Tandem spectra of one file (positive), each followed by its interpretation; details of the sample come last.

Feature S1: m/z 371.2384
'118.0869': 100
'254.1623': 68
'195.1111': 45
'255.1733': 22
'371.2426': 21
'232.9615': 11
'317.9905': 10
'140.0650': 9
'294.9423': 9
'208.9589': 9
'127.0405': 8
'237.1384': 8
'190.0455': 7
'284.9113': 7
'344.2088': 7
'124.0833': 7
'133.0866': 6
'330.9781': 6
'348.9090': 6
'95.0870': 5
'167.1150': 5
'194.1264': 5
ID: Small ions: 118.0869 C5H12NO2+. RT 82 s.

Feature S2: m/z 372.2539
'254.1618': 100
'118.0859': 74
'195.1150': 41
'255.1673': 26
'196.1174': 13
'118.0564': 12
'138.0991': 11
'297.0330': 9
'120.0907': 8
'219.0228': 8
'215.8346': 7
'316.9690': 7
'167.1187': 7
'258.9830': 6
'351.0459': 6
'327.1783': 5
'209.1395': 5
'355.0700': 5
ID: Small ions: 167.1187 C9H15N2O+, 118.0859 C5H12NO2+. RT 87 s.

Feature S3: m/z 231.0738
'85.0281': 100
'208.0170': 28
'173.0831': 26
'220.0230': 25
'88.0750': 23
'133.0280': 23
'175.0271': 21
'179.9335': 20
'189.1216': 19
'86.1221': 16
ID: Small ions: 88.0750 C4H10NO+, 85.0281 C4H5O2+. RT 108 s.

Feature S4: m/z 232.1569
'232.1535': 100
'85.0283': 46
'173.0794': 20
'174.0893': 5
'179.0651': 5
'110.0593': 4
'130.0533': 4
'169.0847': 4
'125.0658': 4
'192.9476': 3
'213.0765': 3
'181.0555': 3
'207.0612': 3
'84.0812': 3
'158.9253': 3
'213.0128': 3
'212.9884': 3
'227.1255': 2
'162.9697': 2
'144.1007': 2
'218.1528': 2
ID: Small ions: 84.0812 C5H10N+. RT 111 s.

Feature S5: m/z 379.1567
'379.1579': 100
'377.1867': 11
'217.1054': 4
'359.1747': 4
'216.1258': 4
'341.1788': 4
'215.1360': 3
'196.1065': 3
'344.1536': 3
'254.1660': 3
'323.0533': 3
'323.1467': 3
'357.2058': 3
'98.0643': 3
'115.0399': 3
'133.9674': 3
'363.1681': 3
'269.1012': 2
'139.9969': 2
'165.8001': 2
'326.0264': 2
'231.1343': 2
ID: Losses from the precursor: C6H10O5 to 217.1054. Small ions: 115.0399 C5H7O3+. RT 118 s.

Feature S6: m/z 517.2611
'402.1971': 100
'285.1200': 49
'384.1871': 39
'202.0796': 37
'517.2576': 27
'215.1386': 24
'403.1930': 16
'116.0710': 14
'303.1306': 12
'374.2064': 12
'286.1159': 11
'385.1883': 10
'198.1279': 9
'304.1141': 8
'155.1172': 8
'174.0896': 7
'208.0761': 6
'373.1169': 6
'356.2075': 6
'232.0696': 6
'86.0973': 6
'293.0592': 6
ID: Small ions: 116.0710 C5H10NO2+, 86.0973 C5H12N+. RT 137 s.

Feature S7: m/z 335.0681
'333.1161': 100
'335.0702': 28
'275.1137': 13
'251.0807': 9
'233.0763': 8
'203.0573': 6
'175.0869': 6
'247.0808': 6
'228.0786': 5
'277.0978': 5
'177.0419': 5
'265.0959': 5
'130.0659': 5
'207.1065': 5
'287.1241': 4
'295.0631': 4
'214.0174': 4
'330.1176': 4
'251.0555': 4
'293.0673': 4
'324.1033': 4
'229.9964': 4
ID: Composition C13H16N2NaO5S+; not identified further. This ion alone may not settle the call. RT 147 s.

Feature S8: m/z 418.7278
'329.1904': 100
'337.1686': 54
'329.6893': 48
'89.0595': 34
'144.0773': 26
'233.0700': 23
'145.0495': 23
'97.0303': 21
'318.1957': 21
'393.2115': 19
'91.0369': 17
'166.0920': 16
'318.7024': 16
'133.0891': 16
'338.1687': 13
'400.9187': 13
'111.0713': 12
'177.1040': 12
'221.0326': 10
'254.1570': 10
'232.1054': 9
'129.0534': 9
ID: Small ions: 89.0595 C4H9O2+. Often a marker: 89.0595 (polyethylene glycol unit); isomers are possible. RT 183 s.

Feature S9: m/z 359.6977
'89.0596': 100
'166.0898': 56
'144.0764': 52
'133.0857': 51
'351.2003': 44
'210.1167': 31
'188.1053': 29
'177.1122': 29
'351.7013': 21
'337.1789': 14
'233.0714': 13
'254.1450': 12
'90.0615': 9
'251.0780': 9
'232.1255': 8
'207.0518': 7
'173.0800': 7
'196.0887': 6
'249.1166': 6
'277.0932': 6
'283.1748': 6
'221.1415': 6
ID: Small ions: 144.0764 C5H10N3O2+, 89.0596 C4H9O2+. Often a marker: 89.0596 (polyethylene glycol unit); isomers are possible. RT 197 s.

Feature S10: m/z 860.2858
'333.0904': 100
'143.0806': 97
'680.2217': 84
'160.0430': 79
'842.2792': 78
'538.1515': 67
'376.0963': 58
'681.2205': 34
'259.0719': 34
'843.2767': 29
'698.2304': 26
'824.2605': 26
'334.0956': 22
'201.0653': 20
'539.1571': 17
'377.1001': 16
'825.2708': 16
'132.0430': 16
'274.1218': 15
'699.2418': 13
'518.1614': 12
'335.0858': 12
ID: Losses from the precursor: 2 H2O to 824.2605, C6H10O5 to 698.2304, C6H12O6 to 680.2217. RT 200 s.

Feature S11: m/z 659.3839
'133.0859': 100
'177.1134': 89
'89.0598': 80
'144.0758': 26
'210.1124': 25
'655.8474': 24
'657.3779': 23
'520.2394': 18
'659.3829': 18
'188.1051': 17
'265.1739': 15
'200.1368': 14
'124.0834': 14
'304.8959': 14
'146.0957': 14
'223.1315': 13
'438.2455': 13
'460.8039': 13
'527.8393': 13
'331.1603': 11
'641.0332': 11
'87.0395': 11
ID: Small ions: 146.0957 C10H12N+, 144.0758 C5H10N3O2+, 89.0598 C4H9O2+. Often a marker: 89.0598 (polyethylene glycol unit); isomers are possible. RT 231 s.

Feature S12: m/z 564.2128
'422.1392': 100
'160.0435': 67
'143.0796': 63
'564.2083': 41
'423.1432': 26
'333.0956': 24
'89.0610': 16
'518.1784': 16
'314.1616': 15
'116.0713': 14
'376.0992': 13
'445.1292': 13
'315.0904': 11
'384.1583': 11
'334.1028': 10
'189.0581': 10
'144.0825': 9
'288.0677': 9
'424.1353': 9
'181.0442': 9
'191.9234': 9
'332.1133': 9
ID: Small ions: 116.0713 C5H10NO2+. RT 248 s.

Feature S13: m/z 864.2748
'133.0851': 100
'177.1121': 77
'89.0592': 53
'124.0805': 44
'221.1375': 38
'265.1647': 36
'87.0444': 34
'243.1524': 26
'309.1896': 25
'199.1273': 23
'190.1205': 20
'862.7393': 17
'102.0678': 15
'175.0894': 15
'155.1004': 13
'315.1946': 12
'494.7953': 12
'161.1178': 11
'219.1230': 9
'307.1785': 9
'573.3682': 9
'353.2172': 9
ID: Small ions: 161.1178 C8H17O3+, 89.0592 C4H9O2+, 87.0444 C4H7O2+. Often a marker: 89.0592 (polyethylene glycol unit); isomers are possible. RT 270 s.

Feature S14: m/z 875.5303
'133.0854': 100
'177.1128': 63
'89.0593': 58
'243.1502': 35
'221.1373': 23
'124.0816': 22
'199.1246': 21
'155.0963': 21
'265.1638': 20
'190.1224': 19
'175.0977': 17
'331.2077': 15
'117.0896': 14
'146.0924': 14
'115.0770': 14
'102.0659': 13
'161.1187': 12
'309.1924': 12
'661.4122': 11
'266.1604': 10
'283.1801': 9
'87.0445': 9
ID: Small ions: 102.0659 C3H8N3O+, 89.0593 C4H9O2+, 87.0445 C4H7O2+. Often a marker: 89.0593 (polyethylene glycol unit); isomers are possible. RT 271 s.

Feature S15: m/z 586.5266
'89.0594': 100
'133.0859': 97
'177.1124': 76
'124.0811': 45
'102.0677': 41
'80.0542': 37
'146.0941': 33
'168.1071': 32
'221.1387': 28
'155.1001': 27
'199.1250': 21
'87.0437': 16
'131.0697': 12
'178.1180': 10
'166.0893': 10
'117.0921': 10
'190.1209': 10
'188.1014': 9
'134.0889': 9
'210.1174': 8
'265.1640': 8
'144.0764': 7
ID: Small ions: 144.0764 C5H10N3O2+, 117.0921 C6H13O2+, 89.0594 C4H9O2+, 87.0437 C4H7O2+. Often a marker: 89.0594 (polyethylene glycol unit); isomers are possible. RT 272 s.

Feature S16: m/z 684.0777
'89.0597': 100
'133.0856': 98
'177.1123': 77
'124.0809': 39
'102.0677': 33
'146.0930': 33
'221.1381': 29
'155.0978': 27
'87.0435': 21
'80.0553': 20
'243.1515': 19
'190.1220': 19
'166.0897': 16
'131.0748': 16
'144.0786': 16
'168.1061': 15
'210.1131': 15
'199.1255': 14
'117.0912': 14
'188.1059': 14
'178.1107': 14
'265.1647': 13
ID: Small ions: 89.0597 C4H9O2+, 87.0435 C4H7O2+. Often a marker: 89.0597 (polyethylene glycol unit); isomers are possible. RT 275 s.

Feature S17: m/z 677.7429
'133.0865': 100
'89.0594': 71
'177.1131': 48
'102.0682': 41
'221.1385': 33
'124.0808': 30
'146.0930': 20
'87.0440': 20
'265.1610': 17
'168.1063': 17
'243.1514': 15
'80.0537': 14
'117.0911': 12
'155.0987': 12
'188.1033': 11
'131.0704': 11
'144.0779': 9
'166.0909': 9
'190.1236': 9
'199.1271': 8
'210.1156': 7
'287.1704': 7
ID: Small ions: 89.0594 C4H9O2+, 87.0440 C4H7O2+. Often a marker: 89.0594 (polyethylene glycol unit); isomers are possible. RT 276 s.

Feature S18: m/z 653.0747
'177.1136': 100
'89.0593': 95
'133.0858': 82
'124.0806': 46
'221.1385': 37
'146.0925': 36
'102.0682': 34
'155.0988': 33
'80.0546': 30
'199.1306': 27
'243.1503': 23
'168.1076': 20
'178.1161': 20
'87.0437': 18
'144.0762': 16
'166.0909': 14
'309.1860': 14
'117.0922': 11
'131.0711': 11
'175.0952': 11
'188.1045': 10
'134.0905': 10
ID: Small ions: 144.0762 C5H10N3O2+, 131.0711 C6H11O3+, 89.0593 C4H9O2+, 87.0437 C4H7O2+. Often a marker: 89.0593 (polyethylene glycol unit); isomers are possible. RT 276 s.

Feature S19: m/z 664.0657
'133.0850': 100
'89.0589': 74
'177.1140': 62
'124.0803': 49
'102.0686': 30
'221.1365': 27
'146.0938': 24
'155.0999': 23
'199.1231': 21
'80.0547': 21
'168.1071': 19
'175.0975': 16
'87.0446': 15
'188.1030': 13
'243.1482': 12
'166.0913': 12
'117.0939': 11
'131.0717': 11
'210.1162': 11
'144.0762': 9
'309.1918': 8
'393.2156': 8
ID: Small ions: 144.0762 C5H10N3O2+, 89.0589 C4H9O2+, 87.0446 C4H7O2+. Often a marker: 89.0589 (polyethylene glycol unit); isomers are possible. RT 276 s.

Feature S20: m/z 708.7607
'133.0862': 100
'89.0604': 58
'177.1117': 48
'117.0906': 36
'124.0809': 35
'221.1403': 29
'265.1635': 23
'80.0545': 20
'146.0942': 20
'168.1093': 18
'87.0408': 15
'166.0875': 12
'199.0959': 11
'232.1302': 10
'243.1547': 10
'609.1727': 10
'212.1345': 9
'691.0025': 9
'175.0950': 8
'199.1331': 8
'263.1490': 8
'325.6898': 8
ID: Small ions: 166.0875 C9H12NO2+, 89.0604 C4H9O2+. Often a marker: 89.0604 (polyethylene glycol unit); isomers are possible. RT 277 s.

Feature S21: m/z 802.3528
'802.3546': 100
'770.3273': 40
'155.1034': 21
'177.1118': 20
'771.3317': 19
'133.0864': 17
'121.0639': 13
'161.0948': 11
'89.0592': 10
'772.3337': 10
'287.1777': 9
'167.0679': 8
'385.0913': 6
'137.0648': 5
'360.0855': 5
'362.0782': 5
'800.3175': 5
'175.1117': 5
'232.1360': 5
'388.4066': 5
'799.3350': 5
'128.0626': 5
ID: Losses from the precursor: CH4O to 770.3273. Small ions: 89.0592 C4H9O2+. Often a marker: 89.0592 (polyethylene glycol unit); isomers are possible. RT 277 s.

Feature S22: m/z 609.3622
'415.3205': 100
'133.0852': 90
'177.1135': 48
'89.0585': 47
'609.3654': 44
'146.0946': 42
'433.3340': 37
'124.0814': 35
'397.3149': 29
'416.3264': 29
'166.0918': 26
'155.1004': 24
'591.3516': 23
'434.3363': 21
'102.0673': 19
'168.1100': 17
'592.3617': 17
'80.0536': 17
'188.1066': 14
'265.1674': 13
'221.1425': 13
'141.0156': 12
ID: Tentative composition C33H53O10+. RT 278 s.

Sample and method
Species: Homo sapiens
Instrument: maXis impact HD
Study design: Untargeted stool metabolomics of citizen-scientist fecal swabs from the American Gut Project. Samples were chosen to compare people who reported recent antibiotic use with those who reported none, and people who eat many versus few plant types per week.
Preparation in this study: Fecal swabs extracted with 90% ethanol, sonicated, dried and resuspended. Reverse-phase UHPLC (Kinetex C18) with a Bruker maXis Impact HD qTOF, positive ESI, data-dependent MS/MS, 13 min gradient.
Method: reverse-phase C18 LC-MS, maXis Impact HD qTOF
Extract: 90% ethanol-water
Material: stool (fecal swab)
Project: American Gut Phase 1 - Metabolomics
Tags: human, stool, fecal, metabolome
